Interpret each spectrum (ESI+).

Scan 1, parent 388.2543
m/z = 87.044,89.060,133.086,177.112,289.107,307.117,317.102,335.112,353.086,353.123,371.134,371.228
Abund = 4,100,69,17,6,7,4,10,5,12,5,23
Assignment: Likely Octaethylene glycol, OCCOCCOCCOCCOCCOCCOCCOCCO (C16H34O9, [M+NH4]+). Class: Organooxygen compounds. Confidence 0.88. Elutes at 3.2 min.
Peak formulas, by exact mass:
87.044 C4H7O2+
89.060 C4H9O2+
133.086 C6H13O3+
177.112 C8H17O4+
371.228 C16H35O9+ (loss of NH3)
Chance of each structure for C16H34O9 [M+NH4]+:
0.88 Octaethylene glycol, OCCOCCOCCOCCOCCOCCOCCOCCO
0.12 none of these

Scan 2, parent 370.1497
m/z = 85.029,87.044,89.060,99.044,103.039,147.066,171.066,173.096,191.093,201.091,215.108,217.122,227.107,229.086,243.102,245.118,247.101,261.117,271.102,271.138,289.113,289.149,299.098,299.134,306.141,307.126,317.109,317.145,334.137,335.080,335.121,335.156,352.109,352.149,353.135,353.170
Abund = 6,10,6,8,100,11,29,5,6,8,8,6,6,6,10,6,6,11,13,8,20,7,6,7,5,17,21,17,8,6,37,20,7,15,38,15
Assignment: Best ion formula, uncertain: C17H24NO8+. Elutes at 3.2 min.

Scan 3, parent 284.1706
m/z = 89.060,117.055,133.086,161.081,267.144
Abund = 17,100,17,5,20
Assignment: [M+NH4]+ of C11H22O7; best candidate, uncertain: COC(=O)COCCOCCOCCOCCO. Class: Carboxylic acids and derivatives. Confidence 0.69. Elutes at 3.3 min.
Peak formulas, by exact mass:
89.060 C4H9O2+ (loss of C7H17NO5)
117.055 C5H9O3+ (loss of C6H17NO4)
133.086 C6H13O3+ (loss of C5H13NO4)
267.144 C11H23O7+ (loss of NH3)
Chance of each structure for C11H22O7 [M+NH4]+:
0.69 COC(=O)COCCOCCOCCOCCO
0.31 none of these

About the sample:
Source given for the study: Ocean Environmental Samples
Acquired on: Q Exactive
Method: Q Exactive
Dataset: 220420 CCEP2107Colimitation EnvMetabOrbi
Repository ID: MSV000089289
